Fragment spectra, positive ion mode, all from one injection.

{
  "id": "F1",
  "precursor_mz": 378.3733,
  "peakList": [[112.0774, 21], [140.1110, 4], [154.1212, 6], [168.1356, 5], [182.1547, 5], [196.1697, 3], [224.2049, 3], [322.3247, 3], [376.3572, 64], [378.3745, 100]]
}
Ion formula probably C25H48NO+. Observed at 859 s.

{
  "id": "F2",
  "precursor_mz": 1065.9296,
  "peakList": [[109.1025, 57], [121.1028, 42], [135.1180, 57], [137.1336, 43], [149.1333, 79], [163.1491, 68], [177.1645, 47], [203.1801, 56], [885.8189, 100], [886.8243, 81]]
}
By mass alone: 163.1491 C12H19+, 149.1333 C11H17+, 137.1336 C10H17+, 135.1180 C10H15+, 121.1028 C9H13+, 109.1025 C8H13+. No confident formula. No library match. Observed at 632 s.

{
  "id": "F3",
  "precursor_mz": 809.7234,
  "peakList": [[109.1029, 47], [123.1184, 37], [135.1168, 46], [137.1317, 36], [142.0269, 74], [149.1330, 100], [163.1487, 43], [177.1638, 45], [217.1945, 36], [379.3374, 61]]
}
By mass alone: 163.1487 C12H19+, 149.1330 C11H17+, 135.1168 C10H15+, 123.1184 C9H15+. No confident formula. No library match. Observed at 658 s.

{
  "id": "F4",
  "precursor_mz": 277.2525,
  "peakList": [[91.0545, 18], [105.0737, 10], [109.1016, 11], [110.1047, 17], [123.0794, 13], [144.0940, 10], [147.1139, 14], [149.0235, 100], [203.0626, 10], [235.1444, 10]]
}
Ion formula probably C19H33O+. Much of the strong signal is not assigned to this ion. Observed at 701 s.

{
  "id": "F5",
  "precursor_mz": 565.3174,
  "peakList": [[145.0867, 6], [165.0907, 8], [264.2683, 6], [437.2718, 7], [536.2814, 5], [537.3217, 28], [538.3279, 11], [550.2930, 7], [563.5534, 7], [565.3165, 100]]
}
Mass differences fit CO to 537.3217. No confident formula. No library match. Observed at 789 s.

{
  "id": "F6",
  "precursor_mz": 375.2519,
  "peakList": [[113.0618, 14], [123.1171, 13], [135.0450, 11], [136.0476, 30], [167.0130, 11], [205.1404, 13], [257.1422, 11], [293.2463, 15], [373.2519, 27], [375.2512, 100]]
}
By mass alone: 123.1171 C9H15+. No confident formula. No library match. Observed at 672 s.

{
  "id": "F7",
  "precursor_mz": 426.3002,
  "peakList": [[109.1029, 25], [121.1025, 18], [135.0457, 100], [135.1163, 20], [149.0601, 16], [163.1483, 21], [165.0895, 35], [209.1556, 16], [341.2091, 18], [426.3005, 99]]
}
Ion formula probably C27H40NO3+. Observed at 762 s.

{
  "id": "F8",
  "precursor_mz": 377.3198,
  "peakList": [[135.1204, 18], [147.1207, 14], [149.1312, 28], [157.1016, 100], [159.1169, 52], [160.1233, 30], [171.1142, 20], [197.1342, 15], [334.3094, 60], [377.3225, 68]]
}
By mass alone: 159.1169 C12H15+, 157.1016 C12H13+. No confident formula. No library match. Observed at 781 s.

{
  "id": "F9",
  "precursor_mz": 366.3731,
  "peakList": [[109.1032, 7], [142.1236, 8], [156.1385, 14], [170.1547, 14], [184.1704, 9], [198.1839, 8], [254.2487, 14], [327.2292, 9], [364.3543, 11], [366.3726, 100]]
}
C24H48NO+; most likely C24H47NO as [M+H]+. No structure assigned. Observed at 821 s.

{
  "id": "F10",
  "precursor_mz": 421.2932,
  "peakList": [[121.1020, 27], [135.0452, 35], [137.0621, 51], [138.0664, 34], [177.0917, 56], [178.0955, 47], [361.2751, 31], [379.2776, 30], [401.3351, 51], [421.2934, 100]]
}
By mass alone: 138.0664 C6H8N3O+, 121.1020 C9H13+. No confident formula. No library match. Observed at 744 s.

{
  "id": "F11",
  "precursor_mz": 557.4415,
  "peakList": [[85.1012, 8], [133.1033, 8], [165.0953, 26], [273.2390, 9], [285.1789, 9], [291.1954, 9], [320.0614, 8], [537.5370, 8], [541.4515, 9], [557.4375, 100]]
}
By mass alone: 85.1012 C6H13+. No confident formula. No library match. Observed at 820 s.

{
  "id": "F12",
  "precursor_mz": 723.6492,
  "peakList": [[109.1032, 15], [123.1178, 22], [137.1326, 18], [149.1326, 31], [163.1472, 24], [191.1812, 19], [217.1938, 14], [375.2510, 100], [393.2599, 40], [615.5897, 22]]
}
By mass alone: 149.1326 C11H17+, 137.1326 C10H17+, 123.1178 C9H15+. No confident formula. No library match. Observed at 681 s.

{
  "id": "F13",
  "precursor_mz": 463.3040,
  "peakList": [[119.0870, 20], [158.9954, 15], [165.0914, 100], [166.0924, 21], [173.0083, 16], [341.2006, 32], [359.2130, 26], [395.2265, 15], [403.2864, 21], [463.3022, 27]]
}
By mass alone: 119.0870 C9H11+. No confident formula. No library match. Observed at 791 s.

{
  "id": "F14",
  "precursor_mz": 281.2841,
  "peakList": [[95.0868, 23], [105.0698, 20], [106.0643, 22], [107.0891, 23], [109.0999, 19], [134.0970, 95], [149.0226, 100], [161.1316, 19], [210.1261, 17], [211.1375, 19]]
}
Ion formula probably C19H37O+. Possibly formed in the source. Much of the strong signal is not assigned to this ion. Observed at 739 s.

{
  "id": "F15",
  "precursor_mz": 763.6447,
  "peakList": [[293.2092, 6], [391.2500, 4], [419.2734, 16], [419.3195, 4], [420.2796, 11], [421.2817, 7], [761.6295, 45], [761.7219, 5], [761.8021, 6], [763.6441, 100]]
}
No confident formula. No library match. Observed at 570 s.

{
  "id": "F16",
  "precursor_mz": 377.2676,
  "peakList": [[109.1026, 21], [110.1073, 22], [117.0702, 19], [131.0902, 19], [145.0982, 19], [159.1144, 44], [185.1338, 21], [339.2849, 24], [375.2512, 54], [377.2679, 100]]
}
By mass alone: 117.0702 C9H9+, 109.1026 C8H13+. No confident formula. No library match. Observed at 668 s.

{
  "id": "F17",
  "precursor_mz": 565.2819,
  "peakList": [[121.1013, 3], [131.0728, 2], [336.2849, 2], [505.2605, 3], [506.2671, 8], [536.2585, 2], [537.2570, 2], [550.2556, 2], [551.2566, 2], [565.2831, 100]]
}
Mass differences fit C2H4O2 to 505.2605. By mass alone: 121.1013 C9H13+. No confident formula. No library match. Observed at 673 s.

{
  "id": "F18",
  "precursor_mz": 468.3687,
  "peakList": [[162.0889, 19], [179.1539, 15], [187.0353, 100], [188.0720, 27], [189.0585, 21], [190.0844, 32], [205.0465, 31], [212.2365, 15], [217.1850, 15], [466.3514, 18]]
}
Ion formula probably C27H50NO5+. Much of the strong signal is not assigned to this ion. Observed at 769 s.

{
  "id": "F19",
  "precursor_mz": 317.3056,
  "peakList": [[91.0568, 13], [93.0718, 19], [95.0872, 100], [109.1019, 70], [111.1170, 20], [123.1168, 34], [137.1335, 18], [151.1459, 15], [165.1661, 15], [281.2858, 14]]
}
Composition C19H41O3+; not identified further. Another ion of the same compound would help confirm this. Much of the strong signal is not assigned to this ion. Observed at 667 s.

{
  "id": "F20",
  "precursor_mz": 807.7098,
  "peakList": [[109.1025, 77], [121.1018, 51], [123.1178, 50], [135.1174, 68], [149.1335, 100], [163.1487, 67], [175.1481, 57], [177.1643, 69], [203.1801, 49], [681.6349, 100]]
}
By mass alone: 163.1487 C12H19+, 149.1335 C11H17+, 135.1174 C10H15+, 123.1178 C9H15+, 121.1018 C9H13+, 109.1025 C8H13+. No confident formula. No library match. Observed at 646 s.

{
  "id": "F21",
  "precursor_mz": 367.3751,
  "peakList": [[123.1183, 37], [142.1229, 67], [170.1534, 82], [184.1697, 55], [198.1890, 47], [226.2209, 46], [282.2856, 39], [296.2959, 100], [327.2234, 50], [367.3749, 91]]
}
By mass alone: 123.1183 C9H15+. No confident formula. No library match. Observed at 826 s.

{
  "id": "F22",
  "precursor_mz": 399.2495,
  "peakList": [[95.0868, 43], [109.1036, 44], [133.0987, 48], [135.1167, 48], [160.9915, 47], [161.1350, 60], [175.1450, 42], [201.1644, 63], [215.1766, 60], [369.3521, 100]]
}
By mass alone: 95.0868 C7H11+. No confident formula. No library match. Observed at 883 s.

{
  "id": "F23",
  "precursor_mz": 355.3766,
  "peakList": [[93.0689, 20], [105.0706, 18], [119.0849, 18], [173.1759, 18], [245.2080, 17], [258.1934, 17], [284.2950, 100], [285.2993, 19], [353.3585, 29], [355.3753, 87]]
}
By mass alone: 105.0706 C8H9+. No confident formula. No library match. Observed at 836 s.

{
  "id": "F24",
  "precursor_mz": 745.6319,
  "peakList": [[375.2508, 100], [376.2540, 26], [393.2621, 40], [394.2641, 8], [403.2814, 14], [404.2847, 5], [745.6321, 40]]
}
Formula candidates: C42H85N2O8+ (96% of fragment height). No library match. Observed at 680 s.

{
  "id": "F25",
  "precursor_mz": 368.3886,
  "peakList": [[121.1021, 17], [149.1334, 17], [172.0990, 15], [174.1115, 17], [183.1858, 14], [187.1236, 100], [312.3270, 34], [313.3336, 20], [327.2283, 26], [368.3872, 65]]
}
Mass differences fit C4H8 to 312.3270. By mass alone: 149.1334 C11H17+, 121.1021 C9H13+. No confident formula. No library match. Observed at 854 s.

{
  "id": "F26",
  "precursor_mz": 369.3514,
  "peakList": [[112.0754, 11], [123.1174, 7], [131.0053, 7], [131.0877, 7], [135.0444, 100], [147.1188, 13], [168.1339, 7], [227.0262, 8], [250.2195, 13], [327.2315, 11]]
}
By mass alone: 123.1174 C9H15+. No confident formula. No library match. Observed at 663 s.

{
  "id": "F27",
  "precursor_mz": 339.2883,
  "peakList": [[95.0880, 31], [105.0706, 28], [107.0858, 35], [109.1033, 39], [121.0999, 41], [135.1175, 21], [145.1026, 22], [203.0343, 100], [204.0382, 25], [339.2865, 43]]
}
By mass alone: 135.1175 C10H15+, 107.0858 C8H11+, 105.0706 C8H9+. No confident formula. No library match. Observed at 664 s.

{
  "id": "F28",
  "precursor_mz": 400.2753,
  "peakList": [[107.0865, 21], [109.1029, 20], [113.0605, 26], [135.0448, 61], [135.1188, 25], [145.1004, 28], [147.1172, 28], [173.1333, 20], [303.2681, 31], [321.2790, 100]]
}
By mass alone: 173.1333 C13H17+, 147.1172 C11H15+, 107.0865 C8H11+. No confident formula. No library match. Observed at 732 s.

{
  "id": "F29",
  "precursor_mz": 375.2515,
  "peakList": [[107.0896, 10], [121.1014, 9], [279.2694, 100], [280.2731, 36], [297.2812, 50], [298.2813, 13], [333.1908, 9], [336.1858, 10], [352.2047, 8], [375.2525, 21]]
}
By mass alone: 121.1014 C9H13+. No confident formula. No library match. Observed at 756 s.

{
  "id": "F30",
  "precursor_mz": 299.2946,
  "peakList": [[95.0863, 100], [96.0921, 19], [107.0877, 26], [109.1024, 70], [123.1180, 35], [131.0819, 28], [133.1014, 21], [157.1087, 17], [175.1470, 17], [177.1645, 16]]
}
Ion formula probably C19H39O2+. Much of the strong signal is not assigned to this ion. Observed at 672 s.

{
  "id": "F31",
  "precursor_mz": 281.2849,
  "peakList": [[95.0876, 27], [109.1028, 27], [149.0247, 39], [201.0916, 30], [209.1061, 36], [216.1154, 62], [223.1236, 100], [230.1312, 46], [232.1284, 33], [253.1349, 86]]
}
Ion formula probably C19H37O+. Another ion of the same compound would help confirm this. Much of the strong signal is not assigned to this ion. Observed at 671 s.

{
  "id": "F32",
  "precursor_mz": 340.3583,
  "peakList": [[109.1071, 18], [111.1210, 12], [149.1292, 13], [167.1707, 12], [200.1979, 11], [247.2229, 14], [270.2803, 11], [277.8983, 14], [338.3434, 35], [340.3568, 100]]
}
Ion formula probably C22H46NO+. Observed at 849 s.

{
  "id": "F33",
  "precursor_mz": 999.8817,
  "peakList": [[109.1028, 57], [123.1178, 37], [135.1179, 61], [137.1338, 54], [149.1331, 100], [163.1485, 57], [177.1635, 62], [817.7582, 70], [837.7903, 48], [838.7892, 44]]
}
By mass alone: 163.1485 C12H19+, 149.1331 C11H17+, 137.1338 C10H17+, 135.1179 C10H15+, 123.1178 C9H15+. No confident formula. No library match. Observed at 563 s.

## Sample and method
Source: Homo sapiens
Mass spectrometer: maXis
Study design: MS/MS data were collected from human stool samples in a time course study.
Method: maXis instrument, MS/MS
Material: stool
Dataset: Human Stool Study from Human Stool
